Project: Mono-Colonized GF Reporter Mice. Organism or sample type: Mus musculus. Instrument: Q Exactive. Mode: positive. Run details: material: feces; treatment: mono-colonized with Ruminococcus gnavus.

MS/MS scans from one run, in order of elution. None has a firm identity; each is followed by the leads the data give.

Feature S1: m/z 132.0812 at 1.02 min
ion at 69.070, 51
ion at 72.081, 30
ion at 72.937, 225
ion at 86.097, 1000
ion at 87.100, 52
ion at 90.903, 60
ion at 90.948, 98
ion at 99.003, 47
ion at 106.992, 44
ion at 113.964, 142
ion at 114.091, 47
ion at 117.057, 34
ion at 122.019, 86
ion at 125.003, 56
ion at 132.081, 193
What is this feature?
Tentative composition C9H10N+. Much of the strong signal is not assigned to this ion.

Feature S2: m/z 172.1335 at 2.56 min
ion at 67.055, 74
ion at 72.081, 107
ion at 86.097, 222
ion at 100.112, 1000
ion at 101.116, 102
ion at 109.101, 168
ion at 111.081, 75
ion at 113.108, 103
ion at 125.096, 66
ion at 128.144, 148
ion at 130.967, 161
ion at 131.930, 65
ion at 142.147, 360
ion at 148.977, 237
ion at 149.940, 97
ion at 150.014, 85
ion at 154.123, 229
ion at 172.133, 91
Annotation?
Likely formula C9H17NO2 ([M+H]+, ion C9H18NO2+). Confidence 0.81.
Peak formulas, by exact mass: 172.133 precursor; 154.123 C9H16NO+ loss of H2O; 128.144 C8H18N+ loss of CO2; 125.096 C8H13O+ loss of CH5NO; 111.081 C7H11O+ loss of C2H7NO; 109.101 C8H13+ loss of CH5NO2; 100.112 C6H14N+ loss of C3H4O2; 86.097 C5H12N+ loss of C4H6O2; 72.081 C4H10N+ loss of C5H8O2; 67.055 C5H7+ loss of C4H11NO2

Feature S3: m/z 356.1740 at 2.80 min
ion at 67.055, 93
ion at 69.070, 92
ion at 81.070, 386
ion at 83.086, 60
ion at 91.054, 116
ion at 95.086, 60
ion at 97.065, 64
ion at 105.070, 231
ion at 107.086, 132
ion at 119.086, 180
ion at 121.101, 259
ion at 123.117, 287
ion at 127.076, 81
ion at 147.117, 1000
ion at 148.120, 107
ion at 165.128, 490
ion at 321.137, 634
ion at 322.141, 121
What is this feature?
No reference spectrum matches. Tentative formulas, best first: C14H30NO7S+ (92% of fragment height). Mass differences fit H2O + NH3 to 321.137. Small ions: 165.128 C11H17O+, 147.117 C11H15+, 127.076 C7H11O2+, 123.117 C9H15+, 121.101 C9H13+, 119.086 C9H11+, 107.086 C8H11+, 105.070 C8H9+, 97.065 C6H9O+, 95.086 C7H11+, 91.054 C7H7+, 83.086 C6H11+, 81.070 C6H9+, 69.070 C5H9+, 67.055 C5H7+.

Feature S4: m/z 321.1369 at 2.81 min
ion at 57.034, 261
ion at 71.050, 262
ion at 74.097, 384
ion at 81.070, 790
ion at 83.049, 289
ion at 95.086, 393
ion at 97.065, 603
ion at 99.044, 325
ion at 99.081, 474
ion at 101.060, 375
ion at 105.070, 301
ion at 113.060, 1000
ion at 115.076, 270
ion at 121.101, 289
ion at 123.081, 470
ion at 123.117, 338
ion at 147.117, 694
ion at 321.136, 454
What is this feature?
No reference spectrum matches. Formula: undetermined. Small ions: 147.117 C11H15+, 123.117 C9H15+, 123.081 C8H11O+, 121.101 C9H13+, 115.076 C6H11O2+, 113.060 C6H9O2+, 105.070 C8H9+, 101.060 C5H9O2+, 99.081 C6H11O+, 99.044 C5H7O2+, 97.065 C6H9O+, 95.086 C7H11+, 83.049 C5H7O+, 81.070 C6H9+, 74.097 C4H12N+, 71.050 C4H7O+, 57.034 C3H5O+.

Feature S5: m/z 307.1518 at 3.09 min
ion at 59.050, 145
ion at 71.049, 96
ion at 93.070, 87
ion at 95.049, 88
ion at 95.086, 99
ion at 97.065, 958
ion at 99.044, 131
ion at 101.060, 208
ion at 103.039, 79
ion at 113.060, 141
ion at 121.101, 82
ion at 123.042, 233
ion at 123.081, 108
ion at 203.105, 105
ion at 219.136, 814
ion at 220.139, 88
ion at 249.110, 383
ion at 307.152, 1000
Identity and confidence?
Tentative composition C15H24NaO5+. Confidence 0.71.
Peak formulas, by exact mass: 307.152 precursor; 249.110 C12H18NaO4+ loss of C3H6O; 219.136 C12H20NaO2+ loss of C3H4O3; 203.105 C11H16NaO2+ loss of C4H8O3; 123.081 C8H11O+ loss of C7H13NaO4; 123.042 C5H8NaO2+ loss of C10H16O3; 121.101 C9H13+ loss of C6H11NaO5; 113.060 C6H9O2+ loss of C9H15NaO3; 103.039 C4H7O3+; 101.060 C5H9O2+; 99.044 C5H7O2+; 97.065 C6H9O+; 95.086 C7H11+; 95.049 C6H7O+; 93.070 C7H9+; 71.049 C4H7O+; 59.050 C3H7O+

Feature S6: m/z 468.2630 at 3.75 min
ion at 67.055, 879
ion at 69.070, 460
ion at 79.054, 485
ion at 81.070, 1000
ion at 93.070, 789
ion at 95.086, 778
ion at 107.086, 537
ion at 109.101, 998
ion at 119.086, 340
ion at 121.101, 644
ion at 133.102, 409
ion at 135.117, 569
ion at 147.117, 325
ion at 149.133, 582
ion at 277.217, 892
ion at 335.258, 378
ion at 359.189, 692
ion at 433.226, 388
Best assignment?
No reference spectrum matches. Tentative formulas, best first: C21H42NO8S+ (96% of fragment height). Mass differences fit H2O + NH3 to 433.226. Small ions: 149.133 C11H17+, 147.117 C11H15+, 135.117 C10H15+, 133.102 C10H13+, 121.101 C9H13+, 119.086 C9H11+, 109.101 C8H13+, 107.086 C8H11+, 95.086 C7H11+, 93.070 C7H9+, 81.070 C6H9+, 79.054 C6H7+, 69.070 C5H9+, 67.055 C5H7+.

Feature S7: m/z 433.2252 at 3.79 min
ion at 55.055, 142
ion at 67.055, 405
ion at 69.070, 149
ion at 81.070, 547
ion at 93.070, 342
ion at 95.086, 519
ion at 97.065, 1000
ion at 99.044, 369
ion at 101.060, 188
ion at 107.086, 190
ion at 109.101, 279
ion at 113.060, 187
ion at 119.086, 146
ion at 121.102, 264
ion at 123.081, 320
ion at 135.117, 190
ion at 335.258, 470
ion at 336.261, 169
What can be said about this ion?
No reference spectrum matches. Formula: undetermined. Small ions: 135.117 C10H15+, 123.081 C8H11O+, 121.102 C9H13+, 119.086 C9H11+, 113.060 C6H9O2+, 109.101 C8H13+, 107.086 C8H11+, 101.060 C5H9O2+, 99.044 C5H7O2+, 97.065 C6H9O+, 95.086 C7H11+, 93.070 C7H9+, 81.070 C6H9+, 69.070 C5H9+, 67.055 C5H7+, 55.055 C4H7+.

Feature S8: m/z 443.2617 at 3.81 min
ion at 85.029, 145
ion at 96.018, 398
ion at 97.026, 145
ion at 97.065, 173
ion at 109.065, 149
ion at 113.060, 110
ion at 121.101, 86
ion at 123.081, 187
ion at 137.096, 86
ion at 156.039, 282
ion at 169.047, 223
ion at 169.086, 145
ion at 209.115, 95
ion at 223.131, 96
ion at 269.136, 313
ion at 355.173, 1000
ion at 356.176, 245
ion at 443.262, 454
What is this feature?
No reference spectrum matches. Formula: undetermined. Small ions: 137.096 C9H13O+, 123.081 C8H11O+, 121.101 C9H13+, 113.060 C6H9O2+, 109.065 C7H9O+, 97.065 C6H9O+, 85.029 C4H5O2+.

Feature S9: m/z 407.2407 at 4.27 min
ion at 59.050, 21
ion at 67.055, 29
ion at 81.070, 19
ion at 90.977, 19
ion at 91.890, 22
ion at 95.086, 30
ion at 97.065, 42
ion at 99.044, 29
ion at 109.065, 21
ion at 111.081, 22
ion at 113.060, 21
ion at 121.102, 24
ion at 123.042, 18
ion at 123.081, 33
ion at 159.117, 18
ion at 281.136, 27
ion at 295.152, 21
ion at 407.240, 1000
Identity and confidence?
Tentative composition C21H36NaO6+. Confidence 0.62.
Peak formulas, by exact mass: 407.240 precursor; 295.152 C14H24NaO5+ loss of C7H12O; 281.136 C13H22NaO5+ loss of C8H14O; 159.117 C12H15+; 123.081 C8H11O+; 123.042 C5H8NaO2+; 121.102 C9H13+; 113.060 C6H9O2+; 111.081 C7H11O+; 109.065 C7H9O+; 99.044 C5H7O2+; 97.065 C6H9O+; 95.086 C7H11+; 81.070 C6H9+; 67.055 C5H7+; 59.050 C3H7O+

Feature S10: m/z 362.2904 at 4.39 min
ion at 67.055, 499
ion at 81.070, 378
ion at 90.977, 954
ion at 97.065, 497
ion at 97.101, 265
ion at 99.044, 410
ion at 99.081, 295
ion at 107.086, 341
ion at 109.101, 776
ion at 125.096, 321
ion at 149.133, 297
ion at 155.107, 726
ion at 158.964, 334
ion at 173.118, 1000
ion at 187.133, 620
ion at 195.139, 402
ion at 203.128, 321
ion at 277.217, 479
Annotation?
Likely formula C19H36O5 ([M+NH4]+, ion C19H40NO5+). Likely class: Fatty Acyls. Confidence 0.95.
Peak formulas, by exact mass: 277.217 C18H29O2+ loss of CH11NO3; 203.128 C10H19O4+ loss of C9H21NO; 195.139 C12H19O2+ loss of C7H21NO3; 187.133 C10H19O3+ loss of C9H21NO2; 173.118 C9H17O3+ loss of C10H23NO2; 155.107 C9H15O2+; 149.133 C11H17+; 125.096 C8H13O+; 109.101 C8H13+; 107.086 C8H11+; 99.081 C6H11O+; 99.044 C5H7O2+; 97.101 C7H13+; 97.065 C6H9O+; 81.070 C6H9+; 67.055 C5H7+

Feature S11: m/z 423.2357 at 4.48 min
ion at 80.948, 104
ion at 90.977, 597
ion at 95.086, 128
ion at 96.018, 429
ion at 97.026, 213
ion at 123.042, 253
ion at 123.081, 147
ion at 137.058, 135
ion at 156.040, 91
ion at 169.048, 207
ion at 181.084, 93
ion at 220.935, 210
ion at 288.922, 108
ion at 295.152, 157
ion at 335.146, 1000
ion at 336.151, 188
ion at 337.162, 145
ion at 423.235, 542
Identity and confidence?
Tentative composition C21H36NaO7+. Confidence 0.59.
Peak formulas, by exact mass: 423.235 precursor; 337.162 C16H26NaO6+ loss of C5H10O; 335.146 C16H24NaO6+ loss of C5H12O; 295.152 C14H24NaO5+ loss of C7H12O2; 181.084 C8H14NaO3+; 169.048 C6H10NaO4+; 137.058 C6H10NaO2+; 123.081 C8H11O+; 123.042 C5H8NaO2+; 97.026 C3H6NaO2+; 95.086 C7H11+

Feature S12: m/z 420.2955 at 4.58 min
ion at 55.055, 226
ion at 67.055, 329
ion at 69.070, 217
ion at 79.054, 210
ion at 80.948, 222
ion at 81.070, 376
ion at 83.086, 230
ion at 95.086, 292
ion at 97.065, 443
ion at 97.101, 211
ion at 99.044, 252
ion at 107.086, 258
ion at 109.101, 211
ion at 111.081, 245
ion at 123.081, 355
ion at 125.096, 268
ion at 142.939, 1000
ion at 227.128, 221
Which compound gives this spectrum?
Tentative composition C21H42NO7+. Another ion of the same compound would help confirm this. Confidence 0.62.
Peak formulas, by exact mass: 227.128 C12H19O4+ loss of C9H23NO3; 125.096 C8H13O+; 123.081 C8H11O+; 111.081 C7H11O+; 109.101 C8H13+; 107.086 C8H11+; 99.044 C5H7O2+; 97.101 C7H13+; 97.065 C6H9O+; 95.086 C7H11+; 83.086 C6H11+; 81.070 C6H9+; 79.054 C6H7+; 69.070 C5H9+; 67.055 C5H7+; 55.055 C4H7+

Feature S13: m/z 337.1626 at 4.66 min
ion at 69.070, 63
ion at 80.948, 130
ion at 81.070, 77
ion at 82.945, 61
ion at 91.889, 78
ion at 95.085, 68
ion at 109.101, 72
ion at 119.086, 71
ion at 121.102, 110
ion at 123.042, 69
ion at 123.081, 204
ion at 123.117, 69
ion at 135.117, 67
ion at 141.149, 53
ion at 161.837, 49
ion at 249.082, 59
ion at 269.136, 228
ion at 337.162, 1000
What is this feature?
Tentative composition C16H26NaO6+. Another ion of the same compound would help confirm this. Confidence 0.85.
Peak formulas, by exact mass: 337.162 precursor; 269.136 C12H22NaO5+ loss of C4H4O; 135.117 C10H15+; 123.117 C9H15+; 123.081 C8H11O+; 123.042 C5H8NaO2+; 121.102 C9H13+; 119.086 C9H11+; 109.101 C8H13+; 95.085 C7H11+; 81.070 C6H9+; 69.070 C5H9+

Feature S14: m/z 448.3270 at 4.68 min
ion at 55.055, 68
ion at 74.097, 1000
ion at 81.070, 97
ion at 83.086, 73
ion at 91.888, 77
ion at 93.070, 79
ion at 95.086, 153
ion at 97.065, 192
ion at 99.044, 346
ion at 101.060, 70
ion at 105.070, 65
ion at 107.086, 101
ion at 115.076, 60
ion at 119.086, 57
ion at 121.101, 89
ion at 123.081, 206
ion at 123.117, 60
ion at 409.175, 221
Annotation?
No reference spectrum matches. Tentative formulas, best first: C23H46NO7+ (86% of fragment height). Assuming C23H46NO7+: main product ions: 123.117 C9H15+, 123.081 C8H11O+, 121.101 C9H13+, 119.086 C9H11+, 115.076 C6H11O2+, 107.086 C8H11+, 105.070 C8H9+, 101.060 C5H9O2+, 99.044 C5H7O2+, 97.065 C6H9O+, 95.086 C7H11+, 93.070 C7H9+, 83.086 C6H11+, 81.070 C6H9+, 55.055 C4H7+.

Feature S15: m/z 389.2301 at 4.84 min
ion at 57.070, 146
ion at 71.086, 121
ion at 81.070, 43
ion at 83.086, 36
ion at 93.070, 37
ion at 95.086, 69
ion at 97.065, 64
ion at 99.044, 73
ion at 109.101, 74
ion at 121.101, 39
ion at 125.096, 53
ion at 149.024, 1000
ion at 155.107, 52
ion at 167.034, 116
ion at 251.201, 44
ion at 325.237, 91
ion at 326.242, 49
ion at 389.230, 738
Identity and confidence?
Tentative composition C21H34NaO5+. Another ion of the same compound would help confirm this. Confidence 0.90.
Peak formulas, by exact mass: 389.230 precursor; 325.237 C19H33O4+ loss of C2HNaO; 251.201 C16H27O2+ loss of C5H7NaO3; 167.034 C8H7O4+; 155.107 C9H15O2+; 149.024 C8H5O3+; 125.096 C8H13O+; 109.101 C8H13+; 99.044 C5H7O2+; 97.065 C6H9O+; 95.086 C7H11+; 81.070 C6H9+; 71.086 C5H11+; 57.070 C4H9+

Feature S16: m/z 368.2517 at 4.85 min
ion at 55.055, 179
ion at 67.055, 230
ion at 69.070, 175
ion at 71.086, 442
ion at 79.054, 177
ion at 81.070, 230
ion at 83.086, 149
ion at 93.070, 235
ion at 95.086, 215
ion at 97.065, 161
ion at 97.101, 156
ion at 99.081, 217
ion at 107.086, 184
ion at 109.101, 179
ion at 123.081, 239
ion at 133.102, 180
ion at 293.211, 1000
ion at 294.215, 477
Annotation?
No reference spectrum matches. Formula: undetermined. Small ions: 133.102 C10H13+, 123.081 C8H11O+, 109.101 C8H13+, 107.086 C8H11+, 99.081 C6H11O+, 97.101 C7H13+, 97.065 C6H9O+, 95.086 C7H11+, 93.070 C7H9+, 83.086 C6H11+, 81.070 C6H9+, 79.054 C6H7+, 71.086 C5H11+, 69.070 C5H9+, 67.055 C5H7+, 55.055 C4H7+.

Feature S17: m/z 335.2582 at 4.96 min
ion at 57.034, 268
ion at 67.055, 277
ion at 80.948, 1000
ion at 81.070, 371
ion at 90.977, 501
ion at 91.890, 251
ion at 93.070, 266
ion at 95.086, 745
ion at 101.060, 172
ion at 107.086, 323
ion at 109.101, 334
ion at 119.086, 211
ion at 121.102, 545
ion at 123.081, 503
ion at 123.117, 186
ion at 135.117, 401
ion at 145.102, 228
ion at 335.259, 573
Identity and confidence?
Tentative composition C21H35O3+. Confidence 0.83.
Peak formulas, by exact mass: 335.259 precursor; 145.102 C11H13+ loss of C10H22O3; 135.117 C10H15+; 123.117 C9H15+; 123.081 C8H11O+; 121.102 C9H13+; 119.086 C9H11+; 109.101 C8H13+; 107.086 C8H11+; 101.060 C5H9O2+; 95.086 C7H11+; 93.070 C7H9+; 81.070 C6H9+; 67.055 C5H7+; 57.034 C3H5O+

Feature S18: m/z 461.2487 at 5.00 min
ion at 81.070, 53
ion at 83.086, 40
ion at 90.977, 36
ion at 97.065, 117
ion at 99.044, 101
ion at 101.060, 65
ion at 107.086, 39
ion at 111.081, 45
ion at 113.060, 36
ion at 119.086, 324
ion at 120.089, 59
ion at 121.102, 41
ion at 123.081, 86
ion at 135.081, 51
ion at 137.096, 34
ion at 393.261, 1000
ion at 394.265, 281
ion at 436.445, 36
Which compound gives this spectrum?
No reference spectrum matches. Tentative formulas, best first: C21H37N2O9+ (85% of fragment height). Small ions: 135.081 C9H11O+, 123.081 C8H11O+, 119.086 C9H11+, 101.060 C5H9O2+, 99.044 C5H7O2+, 97.065 C6H9O+, 81.070 C6H9+.

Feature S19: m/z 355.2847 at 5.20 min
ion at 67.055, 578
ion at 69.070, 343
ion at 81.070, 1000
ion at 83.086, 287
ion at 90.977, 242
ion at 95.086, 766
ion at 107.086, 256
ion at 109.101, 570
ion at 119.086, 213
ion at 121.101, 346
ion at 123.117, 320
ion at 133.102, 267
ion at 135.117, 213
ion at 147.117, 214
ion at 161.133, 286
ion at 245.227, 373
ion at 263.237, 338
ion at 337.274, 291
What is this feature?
Likely formula C21H38O4 ([M+H]+, ion C21H39O4+). Confidence 0.96.
Peak formulas, by exact mass: 337.274 C21H37O3+ loss of H2O; 263.237 C18H31O+ loss of C3H8O3; 245.227 C18H29+ loss of C3H10O4; 161.133 C12H17+ loss of C9H22O4; 147.117 C11H15+; 135.117 C10H15+; 133.102 C10H13+; 123.117 C9H15+; 121.101 C9H13+; 119.086 C9H11+; 109.101 C8H13+; 107.086 C8H11+; 95.086 C7H11+; 83.086 C6H11+; 81.070 C6H9+; 69.070 C5H9+; 67.055 C5H7+

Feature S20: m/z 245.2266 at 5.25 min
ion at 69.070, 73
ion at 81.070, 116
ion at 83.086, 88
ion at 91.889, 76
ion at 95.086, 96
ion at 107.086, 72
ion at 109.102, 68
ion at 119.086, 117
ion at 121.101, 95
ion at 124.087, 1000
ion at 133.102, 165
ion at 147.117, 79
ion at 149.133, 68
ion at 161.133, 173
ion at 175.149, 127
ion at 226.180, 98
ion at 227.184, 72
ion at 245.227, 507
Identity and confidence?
The ion is C18H29+.

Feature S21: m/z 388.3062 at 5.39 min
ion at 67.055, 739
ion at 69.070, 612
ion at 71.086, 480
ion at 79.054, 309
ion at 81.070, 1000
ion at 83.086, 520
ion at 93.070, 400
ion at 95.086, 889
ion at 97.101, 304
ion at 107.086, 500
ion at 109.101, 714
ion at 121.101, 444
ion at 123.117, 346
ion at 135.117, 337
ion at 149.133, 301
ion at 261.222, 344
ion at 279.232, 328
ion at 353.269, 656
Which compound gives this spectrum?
Likely formula C21H38O5 ([M+NH4]+, ion C21H42NO5+). Confidence 0.98.
Peak formulas, by exact mass: 353.269 C21H37O4+ loss of H2O + NH3; 279.232 C18H31O2+ loss of C3H11NO3; 261.222 C18H29O+ loss of C3H13NO4; 149.133 C11H17+; 135.117 C10H15+; 123.117 C9H15+; 121.101 C9H13+; 109.101 C8H13+; 107.086 C8H11+; 97.101 C7H13+; 95.086 C7H11+; 93.070 C7H9+; 83.086 C6H11+; 81.070 C6H9+; 79.054 C6H7+; 71.086 C5H11+; 69.070 C5H9+; 67.055 C5H7+

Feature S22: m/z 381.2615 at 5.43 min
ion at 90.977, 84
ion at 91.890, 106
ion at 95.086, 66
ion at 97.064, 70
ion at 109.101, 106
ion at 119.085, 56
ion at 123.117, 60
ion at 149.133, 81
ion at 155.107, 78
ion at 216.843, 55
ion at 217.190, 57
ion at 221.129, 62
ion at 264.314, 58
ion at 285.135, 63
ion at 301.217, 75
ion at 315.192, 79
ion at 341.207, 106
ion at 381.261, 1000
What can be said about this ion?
Tentative composition C20H38NaO5+. Another ion of the same compound would help confirm this.

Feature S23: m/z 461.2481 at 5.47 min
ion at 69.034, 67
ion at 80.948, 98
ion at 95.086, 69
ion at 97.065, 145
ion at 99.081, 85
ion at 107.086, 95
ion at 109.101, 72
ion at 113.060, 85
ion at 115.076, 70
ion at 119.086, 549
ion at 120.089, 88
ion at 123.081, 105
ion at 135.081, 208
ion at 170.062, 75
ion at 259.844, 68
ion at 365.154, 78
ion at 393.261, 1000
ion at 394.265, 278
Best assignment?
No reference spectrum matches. Formula: undetermined. Small ions: 135.081 C9H11O+, 123.081 C8H11O+, 119.086 C9H11+, 115.076 C6H11O2+, 113.060 C6H9O2+, 109.101 C8H13+, 107.086 C8H11+, 99.081 C6H11O+, 97.065 C6H9O+, 95.086 C7H11+, 69.034 C4H5O+.

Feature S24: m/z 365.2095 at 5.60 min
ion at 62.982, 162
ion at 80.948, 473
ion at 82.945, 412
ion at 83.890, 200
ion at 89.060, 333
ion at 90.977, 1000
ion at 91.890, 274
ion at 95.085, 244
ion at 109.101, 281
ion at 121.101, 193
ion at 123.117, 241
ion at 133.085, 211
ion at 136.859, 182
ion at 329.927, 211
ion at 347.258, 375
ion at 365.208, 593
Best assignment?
Tentative composition C19H34KO4+. Another ion of the same compound would help confirm this.

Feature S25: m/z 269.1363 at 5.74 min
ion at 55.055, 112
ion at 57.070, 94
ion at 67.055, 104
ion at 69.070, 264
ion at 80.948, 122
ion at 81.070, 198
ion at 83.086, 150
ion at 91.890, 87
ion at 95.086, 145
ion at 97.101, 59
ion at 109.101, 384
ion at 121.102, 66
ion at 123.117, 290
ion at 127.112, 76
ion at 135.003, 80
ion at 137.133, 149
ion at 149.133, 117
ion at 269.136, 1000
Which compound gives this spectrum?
Tentative composition C12H22NaO5+. This spectrum alone may not be enough to confirm it. Confidence 0.79.
Peak formulas, by exact mass: 269.136 precursor; 149.133 C11H17+ loss of CH5NaO5; 137.133 C10H17+ loss of C2H5NaO5; 127.112 C8H15O+ loss of C4H7NaO4; 123.117 C9H15+ loss of C3H7NaO5; 121.102 C9H13+ loss of C3H9NaO5; 109.101 C8H13+ loss of C4H9NaO5; 97.101 C7H13+ loss of C5H9NaO5; 95.086 C7H11+ loss of C5H11NaO5; 83.086 C6H11+ loss of C6H11NaO5; 81.070 C6H9+ loss of C6H13NaO5; 69.070 C5H9+; 67.055 C5H7+; 57.070 C4H9+; 55.055 C4H7+
